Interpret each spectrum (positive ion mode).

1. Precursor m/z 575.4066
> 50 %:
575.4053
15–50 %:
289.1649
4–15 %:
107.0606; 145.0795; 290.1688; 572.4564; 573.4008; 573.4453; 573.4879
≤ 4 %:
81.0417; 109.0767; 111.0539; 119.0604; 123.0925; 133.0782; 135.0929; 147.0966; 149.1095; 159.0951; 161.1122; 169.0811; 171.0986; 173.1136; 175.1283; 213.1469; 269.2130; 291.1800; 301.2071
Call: By mass alone: 119.0604 C7H7N2+, 107.0606 C6H7N2+. RT 543 s.

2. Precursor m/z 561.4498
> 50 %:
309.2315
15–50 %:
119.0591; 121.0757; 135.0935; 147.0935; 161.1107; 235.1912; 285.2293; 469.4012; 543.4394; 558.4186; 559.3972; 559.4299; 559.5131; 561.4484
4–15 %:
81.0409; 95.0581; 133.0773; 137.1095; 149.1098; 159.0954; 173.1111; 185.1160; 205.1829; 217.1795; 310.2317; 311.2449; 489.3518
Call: Neutral losses: H2O to 543.4394. RT 549 s.

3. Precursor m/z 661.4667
> 50 %:
661.4657 [C37H66NaO8+ precursor]
4–15 %:
225.0598 [C7H13O8+]; 549.3382 [C29H50NaO8+]; 550.3428; 601.4456; 658.5016; 659.5012
≤ 4 %:
133.0768; 161.0393; 179.0501 [C13H7O+]; 197.0624; 207.0481 [C5H12NaO7+]; 226.0628; 243.0707; 297.1730; 377.1873; 437.2103; 489.3161; 490.3205; 546.3694; 547.3765; 551.3442; 599.4634 [C36H64NaO5+ (CH2O3 lost)]; 602.4469; 603.4518
Call: Best ion formula, uncertain: C37H66NaO8+. RT 610 s.

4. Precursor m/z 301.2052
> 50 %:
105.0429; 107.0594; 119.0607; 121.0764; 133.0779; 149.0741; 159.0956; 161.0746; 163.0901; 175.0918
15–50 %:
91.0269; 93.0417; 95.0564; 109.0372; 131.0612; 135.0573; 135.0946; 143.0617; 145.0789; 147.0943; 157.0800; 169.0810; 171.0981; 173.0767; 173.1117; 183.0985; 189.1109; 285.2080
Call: No annotation. RT 552 s.

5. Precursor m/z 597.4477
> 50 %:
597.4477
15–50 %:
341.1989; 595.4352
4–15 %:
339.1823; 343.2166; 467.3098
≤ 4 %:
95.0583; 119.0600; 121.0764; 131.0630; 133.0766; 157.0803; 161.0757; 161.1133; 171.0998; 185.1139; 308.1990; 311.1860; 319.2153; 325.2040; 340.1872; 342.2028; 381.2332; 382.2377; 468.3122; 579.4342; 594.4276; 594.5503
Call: By mass alone: 119.0600 C7H7N2+. RT 567 s.

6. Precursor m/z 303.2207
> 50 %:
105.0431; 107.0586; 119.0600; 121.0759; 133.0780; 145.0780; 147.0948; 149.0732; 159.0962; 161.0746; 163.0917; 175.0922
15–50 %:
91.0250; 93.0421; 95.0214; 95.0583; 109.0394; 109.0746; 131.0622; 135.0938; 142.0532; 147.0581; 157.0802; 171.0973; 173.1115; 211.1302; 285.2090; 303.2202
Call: Neutral losses: H2O to 285.2090. RT 545 s.

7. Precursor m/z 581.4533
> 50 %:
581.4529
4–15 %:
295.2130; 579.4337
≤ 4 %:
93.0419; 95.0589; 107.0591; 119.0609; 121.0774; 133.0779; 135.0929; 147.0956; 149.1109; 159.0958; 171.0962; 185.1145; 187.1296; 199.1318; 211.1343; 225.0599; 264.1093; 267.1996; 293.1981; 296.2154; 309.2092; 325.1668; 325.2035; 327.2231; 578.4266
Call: By mass alone: 119.0609 C7H7N2+. RT 563 s.

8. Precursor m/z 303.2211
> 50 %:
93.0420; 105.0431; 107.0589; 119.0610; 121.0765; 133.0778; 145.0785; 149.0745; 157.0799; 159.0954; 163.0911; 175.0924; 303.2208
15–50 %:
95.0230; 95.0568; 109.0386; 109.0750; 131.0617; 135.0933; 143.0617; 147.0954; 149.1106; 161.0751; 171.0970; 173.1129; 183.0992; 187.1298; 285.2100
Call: Neutral losses: H2O to 285.2100. RT 557 s.

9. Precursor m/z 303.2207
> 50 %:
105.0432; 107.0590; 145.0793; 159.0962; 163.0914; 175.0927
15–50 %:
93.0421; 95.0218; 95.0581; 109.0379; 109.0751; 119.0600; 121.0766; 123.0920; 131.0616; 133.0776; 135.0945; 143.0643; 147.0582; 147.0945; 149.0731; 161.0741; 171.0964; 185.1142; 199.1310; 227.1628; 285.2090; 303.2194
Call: Neutral losses: H2O to 285.2090. RT 550 s.

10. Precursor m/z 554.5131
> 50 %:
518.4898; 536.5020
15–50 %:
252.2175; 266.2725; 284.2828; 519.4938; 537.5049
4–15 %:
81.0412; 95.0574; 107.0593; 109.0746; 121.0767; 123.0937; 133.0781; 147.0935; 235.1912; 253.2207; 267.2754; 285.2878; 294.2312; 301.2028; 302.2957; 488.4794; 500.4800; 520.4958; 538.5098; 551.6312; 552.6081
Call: Neutral losses: H2O to 536.5020, 2 H2O to 518.4898. RT 610 s.

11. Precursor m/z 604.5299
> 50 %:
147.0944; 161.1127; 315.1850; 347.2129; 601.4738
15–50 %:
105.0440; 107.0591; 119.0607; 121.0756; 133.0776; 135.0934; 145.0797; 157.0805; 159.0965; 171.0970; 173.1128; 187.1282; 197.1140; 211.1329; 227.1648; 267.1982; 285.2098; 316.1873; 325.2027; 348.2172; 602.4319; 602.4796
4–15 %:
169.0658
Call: By mass alone: 119.0607 C7H7N2+. RT 609 s.

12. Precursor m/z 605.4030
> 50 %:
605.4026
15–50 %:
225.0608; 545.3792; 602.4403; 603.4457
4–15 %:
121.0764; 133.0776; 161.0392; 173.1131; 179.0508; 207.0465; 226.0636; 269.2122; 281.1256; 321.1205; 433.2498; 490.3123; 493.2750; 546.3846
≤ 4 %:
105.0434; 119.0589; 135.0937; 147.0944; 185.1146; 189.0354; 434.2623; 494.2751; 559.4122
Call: Neutral losses: C2H4O2 to 545.3792. RT 562 s.

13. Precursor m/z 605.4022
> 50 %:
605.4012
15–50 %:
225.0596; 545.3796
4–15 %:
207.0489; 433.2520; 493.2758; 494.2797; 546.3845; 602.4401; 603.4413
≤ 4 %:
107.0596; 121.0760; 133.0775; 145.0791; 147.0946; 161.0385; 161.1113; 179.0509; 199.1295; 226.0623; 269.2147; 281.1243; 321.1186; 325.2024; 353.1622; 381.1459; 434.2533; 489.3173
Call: Neutral losses: C2H4O2 to 545.3796. RT 558 s.

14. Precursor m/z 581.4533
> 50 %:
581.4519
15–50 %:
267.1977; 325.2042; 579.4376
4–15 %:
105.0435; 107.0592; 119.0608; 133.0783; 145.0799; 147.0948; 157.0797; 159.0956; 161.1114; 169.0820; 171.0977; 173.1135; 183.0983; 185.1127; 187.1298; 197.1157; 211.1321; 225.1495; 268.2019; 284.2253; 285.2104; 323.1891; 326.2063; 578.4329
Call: By mass alone: 119.0608 C7H7N2+. RT 595 s.

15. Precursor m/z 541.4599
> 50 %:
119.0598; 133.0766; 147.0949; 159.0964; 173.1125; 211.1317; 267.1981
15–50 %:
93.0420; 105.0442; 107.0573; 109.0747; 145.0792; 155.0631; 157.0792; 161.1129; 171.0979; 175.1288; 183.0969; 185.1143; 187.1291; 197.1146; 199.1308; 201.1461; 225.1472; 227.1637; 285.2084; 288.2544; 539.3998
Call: By mass alone: 119.0598 C7H7N2+, 105.0442 C6H5N2+. RT 595 s.

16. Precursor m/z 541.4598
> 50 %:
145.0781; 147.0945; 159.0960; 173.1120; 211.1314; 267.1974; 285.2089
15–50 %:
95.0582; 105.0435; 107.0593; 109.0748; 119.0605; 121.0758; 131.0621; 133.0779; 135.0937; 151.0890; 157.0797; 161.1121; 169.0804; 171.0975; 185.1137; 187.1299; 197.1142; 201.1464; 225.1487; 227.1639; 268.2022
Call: By mass alone: 119.0605 C7H7N2+. RT 607 s.

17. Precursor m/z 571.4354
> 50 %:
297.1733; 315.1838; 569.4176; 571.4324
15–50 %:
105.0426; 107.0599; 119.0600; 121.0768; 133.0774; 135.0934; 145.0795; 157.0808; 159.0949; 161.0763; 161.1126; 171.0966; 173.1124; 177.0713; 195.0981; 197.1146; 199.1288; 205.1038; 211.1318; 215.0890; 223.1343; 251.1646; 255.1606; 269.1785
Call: By mass alone: 119.0600 C7H7N2+, 107.0599 C6H7N2+. RT 583 s.

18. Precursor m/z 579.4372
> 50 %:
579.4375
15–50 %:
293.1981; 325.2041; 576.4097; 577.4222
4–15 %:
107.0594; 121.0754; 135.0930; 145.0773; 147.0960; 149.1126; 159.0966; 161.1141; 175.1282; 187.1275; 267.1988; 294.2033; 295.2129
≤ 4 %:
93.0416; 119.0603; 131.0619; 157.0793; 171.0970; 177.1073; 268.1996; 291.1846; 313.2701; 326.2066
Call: By mass alone: 119.0603 C7H7N2+. RT 573 s.

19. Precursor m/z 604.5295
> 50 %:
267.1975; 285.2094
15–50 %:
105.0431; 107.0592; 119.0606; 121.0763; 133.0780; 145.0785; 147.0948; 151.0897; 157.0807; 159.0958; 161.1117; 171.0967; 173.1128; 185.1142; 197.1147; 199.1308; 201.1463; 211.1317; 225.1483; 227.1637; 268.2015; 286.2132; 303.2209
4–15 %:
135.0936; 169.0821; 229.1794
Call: By mass alone: 119.0606 C7H7N2+. RT 605 s.

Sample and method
Organism: Sarcophyton glaucum
Mass spectrometer: maXis
Sample: setting: marine, 5-30 m depth; extract: dichloromethane-methanol (1:1); method: C18 reverse phase, ESI positive, maXis; material: soft coral, dried
Project: Indonesian Marine Soft Coral in Sabang Island 2020
Accession: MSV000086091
